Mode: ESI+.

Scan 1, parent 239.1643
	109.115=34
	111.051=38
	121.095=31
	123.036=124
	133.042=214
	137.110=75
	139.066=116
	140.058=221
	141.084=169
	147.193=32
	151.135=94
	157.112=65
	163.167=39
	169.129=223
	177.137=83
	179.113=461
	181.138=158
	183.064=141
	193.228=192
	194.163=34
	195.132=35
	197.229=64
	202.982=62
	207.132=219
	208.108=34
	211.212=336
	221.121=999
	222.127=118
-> Ion formula C14H23O3+; adduct and structure open. This scan alone may not settle the call. Much of the strong signal is not assigned to this ion. Elutes at 316 s.

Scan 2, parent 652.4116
	117.091=29
	131.070=72 C6H11O3+
	133.086=999 C6H13O3+ (*CCOCCOCCO)
	175.096=42 C8H15O4+
	177.112=253 C8H17O4+ (*CCOCCOCCOCCO)
	221.140=23
-> Likely HO-PEG14-OH, OCCOCCOCCOCCOCCOCCOCCOCCOCCOCCOCCOCCOCCOCCO (C28H58O15, [M+NH4]+). Likely class: Organooxygen compounds. Elutes at 232 s.
Candidates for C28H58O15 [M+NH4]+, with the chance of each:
- HO-PEG14-OH, OCCOCCOCCOCCOCCOCCOCCOCCOCCOCCOCCOCCOCCOCCO, p=82%
- not listed, p=18%

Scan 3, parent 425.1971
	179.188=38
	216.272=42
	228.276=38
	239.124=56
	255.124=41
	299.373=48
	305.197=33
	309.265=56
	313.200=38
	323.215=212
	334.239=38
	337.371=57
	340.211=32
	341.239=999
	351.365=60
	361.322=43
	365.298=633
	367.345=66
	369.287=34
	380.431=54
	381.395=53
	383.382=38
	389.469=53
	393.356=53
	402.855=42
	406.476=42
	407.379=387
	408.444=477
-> Tentative composition C20H34NaO6S+. Another ion of the same compound would help confirm this. Much of the strong signal is not assigned to this ion. Elutes at 518 s.

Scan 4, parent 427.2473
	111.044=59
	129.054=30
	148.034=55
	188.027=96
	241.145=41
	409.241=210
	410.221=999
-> Precursor loses NH3 to 410.221. Elutes at 541 s.

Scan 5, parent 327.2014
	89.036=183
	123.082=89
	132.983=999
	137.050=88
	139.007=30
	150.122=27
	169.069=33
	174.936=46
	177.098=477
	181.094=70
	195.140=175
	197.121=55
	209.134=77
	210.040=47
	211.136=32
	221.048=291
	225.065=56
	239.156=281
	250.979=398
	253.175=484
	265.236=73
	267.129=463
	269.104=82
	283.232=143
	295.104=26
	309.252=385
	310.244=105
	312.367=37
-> Tentative composition C14H31O8+. This scan alone may not settle the call. Much of the strong signal is not assigned to this ion. Elutes at 238 s.

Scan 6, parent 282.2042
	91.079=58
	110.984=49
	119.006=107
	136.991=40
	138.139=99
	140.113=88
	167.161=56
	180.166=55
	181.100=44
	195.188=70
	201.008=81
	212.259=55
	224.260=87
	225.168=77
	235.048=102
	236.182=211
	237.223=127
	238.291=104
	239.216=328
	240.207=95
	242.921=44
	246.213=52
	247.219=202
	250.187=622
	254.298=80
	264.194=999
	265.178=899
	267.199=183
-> Precursor loses NH3 to 265.178, H2O to 264.194. Elutes at 372 s.

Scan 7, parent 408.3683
	95.086=67 C7H11+
	97.064=203 C6H9O+
	99.044=181 C5H7O2+
	101.059=85 C5H9O2+
	107.069=71 C4H11O3+
	113.060=102 C6H9O2+
	123.080=69 C8H11O+
	125.060=64 C7H9O2+
	131.070=87 C6H11O3+
	133.086=999
	134.088=116
	141.091=65 C8H13O2+
	151.097=126 C6H15O4+
	170.012=83
	177.112=252
	190.201=83
	195.123=870 C8H19O5+
	205.201=61
	215.805=65
	295.846=59
	305.168=159
	305.711=67
	306.171=182
	322.175=92
	323.178=81
	324.182=119
	363.310=536 C20H43O5+
-> Tentative composition C22H50NO5+. Elutes at 180 s.
Candidates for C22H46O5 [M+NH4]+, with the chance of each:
- 2-[2-[2-(2-tetradecoxyethoxy)ethoxy]ethoxy]ethanol, CCCCCCCCCCCCCCOCCOCCOCCOCCO, p=38%
- not listed, p=62%

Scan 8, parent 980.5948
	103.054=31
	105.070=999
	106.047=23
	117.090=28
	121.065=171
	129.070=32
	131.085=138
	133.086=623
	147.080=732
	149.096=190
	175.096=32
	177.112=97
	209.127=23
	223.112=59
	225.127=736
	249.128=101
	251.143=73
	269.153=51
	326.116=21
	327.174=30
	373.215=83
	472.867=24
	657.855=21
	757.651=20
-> Fragments with one fitting formula: 149.096 C10H13O+, 133.086 C6H13O3+, 131.085 C10H11+, 121.065 C8H9O+, 105.070 C8H9+. Commonly read as 133.086 (polyethylene glycol unit), though other structures fit. Elutes at 712 s.

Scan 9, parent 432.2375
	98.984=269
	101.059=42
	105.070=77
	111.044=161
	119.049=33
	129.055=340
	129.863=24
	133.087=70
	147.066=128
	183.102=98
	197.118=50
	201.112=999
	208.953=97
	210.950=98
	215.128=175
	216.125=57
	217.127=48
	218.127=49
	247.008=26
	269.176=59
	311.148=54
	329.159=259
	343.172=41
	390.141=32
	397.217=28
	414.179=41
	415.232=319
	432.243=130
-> Fragments with one fitting formula: 133.087 C6H13O3+, 129.055 C6H9O3+, 105.070 C8H9+. Elutes at 494 s.

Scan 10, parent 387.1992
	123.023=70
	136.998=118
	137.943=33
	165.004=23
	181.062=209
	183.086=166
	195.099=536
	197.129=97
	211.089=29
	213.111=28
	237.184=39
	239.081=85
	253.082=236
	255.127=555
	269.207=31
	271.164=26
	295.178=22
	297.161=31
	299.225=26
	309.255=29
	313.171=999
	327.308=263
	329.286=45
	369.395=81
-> Tentative composition C17H32NaO8+. This scan alone may not settle the call. Much of the strong signal is not assigned to this ion. Elutes at 271 s.

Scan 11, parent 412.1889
	209.129=194 C10H22ClO2+
	227.084=872 C12H16ClO2+
	393.482=22
	395.159=999
-> Ion formula C21H31ClNO5+; adduct and structure open. Likely class: Benzene and substituted derivatives. This scan alone may not settle the call. Elutes at 407 s.

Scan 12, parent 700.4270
	105.070=683 C8H9+
	119.049=56 C8H7O+
	121.065=864 C8H9O+
	129.070=29
	131.070=78 C6H11O3+
	131.086=113 C10H11+
	133.086=999 C6H13O3+
	147.080=196 C10H11O+
	149.096=125 C10H13O+
	165.091=157 C10H13O2+
	175.097=60 C8H15O4+
	177.112=257 C8H17O4+
	191.107=43 C12H15O2+
	193.122=56 C12H17O2+
	209.117=69 C12H17O3+
	221.138=35
	223.112=143 C16H15O+
	225.127=170 C16H17O+
	235.134=23
	251.144=98 C18H19O+
	255.159=21
	269.154=474 C18H21O2+
	295.170=22
	297.167=23
	313.180=40
-> Likely formula C36H58O12 ([M+NH4]+, ion C36H62NO12+). This scan alone may not settle the call. Elutes at 506 s.

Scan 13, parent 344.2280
	133.086=999 C6H13O3+ (*CCOCCOCCO)
	177.112=256 C8H17O4+ (*CCOCCOCCOCCO)
	195.123=20
	221.138=32
	239.150=51
	241.236=66
	283.175=55 C12H27O7+ (*OCCOCCOCCOCCOCCOCCO)
	327.201=381 C14H31O8+
-> Likely heptaethylene glycol, OCCOCCOCCOCCOCCOCCOCCO (C14H30O8, [M+NH4]+). Likely class: Organooxygen compounds. Elutes at 185 s.
Candidates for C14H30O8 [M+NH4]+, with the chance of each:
- heptaethylene glycol, OCCOCCOCCOCCOCCOCCOCCO, p=79%
- not listed, p=21%

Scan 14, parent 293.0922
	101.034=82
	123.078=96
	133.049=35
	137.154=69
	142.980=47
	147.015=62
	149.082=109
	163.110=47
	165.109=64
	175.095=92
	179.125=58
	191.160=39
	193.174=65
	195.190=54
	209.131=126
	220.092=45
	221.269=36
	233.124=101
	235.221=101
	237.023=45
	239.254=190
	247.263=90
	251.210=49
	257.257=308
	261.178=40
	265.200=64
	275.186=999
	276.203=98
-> Fragments with one fitting formula: 149.082 C7H9N4+, 101.034 C3H5N2O2+. Elutes at 363 s.

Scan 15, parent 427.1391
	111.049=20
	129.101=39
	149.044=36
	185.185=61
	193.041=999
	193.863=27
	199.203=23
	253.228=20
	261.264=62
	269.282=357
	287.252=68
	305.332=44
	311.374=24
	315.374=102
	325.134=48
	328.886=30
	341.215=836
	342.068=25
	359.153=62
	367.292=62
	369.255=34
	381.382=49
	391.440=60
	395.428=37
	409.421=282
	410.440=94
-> Tentative composition C23H23O8+. This scan alone may not settle the call. Much of the strong signal is not assigned to this ion. Elutes at 615 s.

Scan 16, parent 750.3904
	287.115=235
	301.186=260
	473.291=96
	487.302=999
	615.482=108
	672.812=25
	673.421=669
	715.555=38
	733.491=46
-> Ion formula C35H60NO16+; adduct and structure open. This scan alone may not settle the call. Elutes at 576 s.

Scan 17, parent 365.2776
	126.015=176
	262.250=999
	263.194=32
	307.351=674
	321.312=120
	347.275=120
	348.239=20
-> [M+Na]+ of C19H38N2O3; a weak lead is Lauramidopropyl betaine, CCCCCCCCCCCC(=O)NCCC[N+](C)(C)CC(=O)[O-] or something close to it. Elutes at 526 s.

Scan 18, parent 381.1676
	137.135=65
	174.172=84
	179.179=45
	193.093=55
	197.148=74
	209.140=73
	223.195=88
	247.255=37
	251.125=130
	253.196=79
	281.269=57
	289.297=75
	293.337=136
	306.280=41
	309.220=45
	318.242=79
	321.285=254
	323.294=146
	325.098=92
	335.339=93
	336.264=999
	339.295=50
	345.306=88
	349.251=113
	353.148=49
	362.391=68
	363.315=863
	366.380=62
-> Ion formula C21H26NaO5+; adduct and structure open. Another ion of the same compound would help confirm this. Much of the strong signal is not assigned to this ion. Elutes at 367 s.

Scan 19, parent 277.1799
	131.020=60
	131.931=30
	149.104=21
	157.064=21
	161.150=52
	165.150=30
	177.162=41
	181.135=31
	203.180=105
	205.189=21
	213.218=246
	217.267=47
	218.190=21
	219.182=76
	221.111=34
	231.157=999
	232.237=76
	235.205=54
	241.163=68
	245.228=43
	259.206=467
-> Ion formula C17H25O3+; adduct and structure open. This scan alone may not settle the call. Much of the strong signal is not assigned to this ion. Elutes at 317 s.

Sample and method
Organism or sample type: Homo sapiens
Acquired on: LTQ Orbitrap Velos
Study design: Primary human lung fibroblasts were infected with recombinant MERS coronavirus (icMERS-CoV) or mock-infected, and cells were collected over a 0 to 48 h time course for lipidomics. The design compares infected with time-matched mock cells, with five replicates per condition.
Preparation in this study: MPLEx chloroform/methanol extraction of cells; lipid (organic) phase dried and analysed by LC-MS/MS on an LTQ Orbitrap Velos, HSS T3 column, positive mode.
Time: 12 h
Material: primary lung fibroblasts
Treatment: mock infection (no virus)
Method: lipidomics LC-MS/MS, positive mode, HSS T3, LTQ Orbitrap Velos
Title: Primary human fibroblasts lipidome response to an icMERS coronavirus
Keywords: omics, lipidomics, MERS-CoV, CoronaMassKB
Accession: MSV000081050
